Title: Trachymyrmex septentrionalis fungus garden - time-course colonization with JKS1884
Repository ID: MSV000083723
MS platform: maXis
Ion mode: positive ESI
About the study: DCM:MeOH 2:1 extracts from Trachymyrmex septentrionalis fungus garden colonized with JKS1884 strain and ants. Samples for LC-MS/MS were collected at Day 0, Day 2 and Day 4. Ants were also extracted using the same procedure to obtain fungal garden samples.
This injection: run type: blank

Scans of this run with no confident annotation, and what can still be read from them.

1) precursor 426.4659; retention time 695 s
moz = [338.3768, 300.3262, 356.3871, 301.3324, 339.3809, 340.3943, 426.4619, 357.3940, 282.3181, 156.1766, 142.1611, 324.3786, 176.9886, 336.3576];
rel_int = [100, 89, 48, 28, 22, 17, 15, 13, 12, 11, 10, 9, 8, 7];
Tentative composition C28H60NO+. This scan alone may not settle the call.

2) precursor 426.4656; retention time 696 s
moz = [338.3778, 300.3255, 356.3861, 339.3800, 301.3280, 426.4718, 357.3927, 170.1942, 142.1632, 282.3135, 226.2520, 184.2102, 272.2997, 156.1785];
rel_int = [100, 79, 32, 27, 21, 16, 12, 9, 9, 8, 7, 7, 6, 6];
Tentative composition C28H60NO+. This scan alone may not settle the call.

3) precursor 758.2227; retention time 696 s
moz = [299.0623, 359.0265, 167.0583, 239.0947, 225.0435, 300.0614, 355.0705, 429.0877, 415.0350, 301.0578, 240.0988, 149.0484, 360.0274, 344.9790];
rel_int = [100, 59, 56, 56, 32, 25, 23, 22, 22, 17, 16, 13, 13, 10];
Likely siloxane background ion.

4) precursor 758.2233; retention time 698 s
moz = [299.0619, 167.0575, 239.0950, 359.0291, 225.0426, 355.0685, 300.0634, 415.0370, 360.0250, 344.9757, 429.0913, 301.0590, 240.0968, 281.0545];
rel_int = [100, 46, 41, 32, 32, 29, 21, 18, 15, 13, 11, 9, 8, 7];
Likely siloxane background ion.

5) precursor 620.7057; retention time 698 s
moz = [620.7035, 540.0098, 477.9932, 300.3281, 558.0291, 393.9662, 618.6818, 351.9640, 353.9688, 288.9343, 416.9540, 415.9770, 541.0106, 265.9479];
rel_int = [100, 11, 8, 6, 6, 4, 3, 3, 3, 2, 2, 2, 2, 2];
Likely inorganic or metal-containing ion. This scan alone may not settle the call.

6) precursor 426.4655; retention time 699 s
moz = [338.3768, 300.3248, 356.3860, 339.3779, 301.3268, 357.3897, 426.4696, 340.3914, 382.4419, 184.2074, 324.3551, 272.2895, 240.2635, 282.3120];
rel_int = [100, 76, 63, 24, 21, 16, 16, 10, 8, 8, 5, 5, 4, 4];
Tentative composition C28H60NO+. This scan alone may not settle the call.

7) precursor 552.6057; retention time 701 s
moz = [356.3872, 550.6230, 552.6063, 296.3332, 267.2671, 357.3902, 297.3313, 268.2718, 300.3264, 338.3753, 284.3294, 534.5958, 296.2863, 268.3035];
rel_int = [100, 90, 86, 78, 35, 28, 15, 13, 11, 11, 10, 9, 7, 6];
Tentative composition C37H78NO+.

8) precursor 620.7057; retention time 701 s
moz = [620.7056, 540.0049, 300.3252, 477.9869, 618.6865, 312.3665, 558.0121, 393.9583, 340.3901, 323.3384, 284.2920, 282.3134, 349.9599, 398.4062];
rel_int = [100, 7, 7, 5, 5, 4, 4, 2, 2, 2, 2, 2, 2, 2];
Likely inorganic or metal-containing ion. This scan alone may not settle the call.

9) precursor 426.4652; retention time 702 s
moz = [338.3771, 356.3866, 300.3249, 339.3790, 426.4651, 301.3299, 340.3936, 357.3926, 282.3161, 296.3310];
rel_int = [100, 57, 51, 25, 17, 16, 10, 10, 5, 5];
Tentative composition C28H60NO+. This scan alone may not settle the call.

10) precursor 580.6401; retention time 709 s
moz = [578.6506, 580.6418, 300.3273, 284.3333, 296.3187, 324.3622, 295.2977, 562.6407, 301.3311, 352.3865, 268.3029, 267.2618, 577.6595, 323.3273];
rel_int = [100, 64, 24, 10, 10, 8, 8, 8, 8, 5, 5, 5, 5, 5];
Tentative composition C39H82NO+. This scan alone may not settle the call.

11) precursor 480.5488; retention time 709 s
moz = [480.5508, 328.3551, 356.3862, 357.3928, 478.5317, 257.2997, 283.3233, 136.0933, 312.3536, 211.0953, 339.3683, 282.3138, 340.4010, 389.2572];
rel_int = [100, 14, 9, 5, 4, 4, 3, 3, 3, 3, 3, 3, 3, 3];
Tentative composition C33H70N+.

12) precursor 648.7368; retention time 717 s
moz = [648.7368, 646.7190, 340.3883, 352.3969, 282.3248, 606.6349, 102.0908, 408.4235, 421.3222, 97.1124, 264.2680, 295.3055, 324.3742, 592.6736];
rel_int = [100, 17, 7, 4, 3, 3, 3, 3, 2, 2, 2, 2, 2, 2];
Tentative composition C45H94N+. This scan alone may not settle the call.

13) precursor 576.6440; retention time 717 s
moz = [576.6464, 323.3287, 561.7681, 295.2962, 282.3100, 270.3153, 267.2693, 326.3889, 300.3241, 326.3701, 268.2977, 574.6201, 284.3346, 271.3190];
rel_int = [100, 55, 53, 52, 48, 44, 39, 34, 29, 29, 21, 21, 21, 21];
Tentative composition C40H82N+. Some main peaks are unassigned, so the spectrum may be mixed.

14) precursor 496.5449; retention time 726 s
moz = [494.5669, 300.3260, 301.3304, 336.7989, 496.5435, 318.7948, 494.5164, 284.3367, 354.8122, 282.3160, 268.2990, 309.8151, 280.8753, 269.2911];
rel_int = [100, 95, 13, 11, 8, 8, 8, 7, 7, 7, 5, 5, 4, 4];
Ion formula C33H70NO+; adduct and structure open. This scan alone may not settle the call. Some main peaks are unassigned, so the spectrum may be mixed.

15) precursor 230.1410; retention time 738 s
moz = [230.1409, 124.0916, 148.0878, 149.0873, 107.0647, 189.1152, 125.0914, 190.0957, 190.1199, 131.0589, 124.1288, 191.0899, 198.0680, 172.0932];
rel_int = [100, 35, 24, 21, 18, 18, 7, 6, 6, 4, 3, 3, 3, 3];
Ion formula C12H16N5+; adduct and structure open. This scan alone may not settle the call.
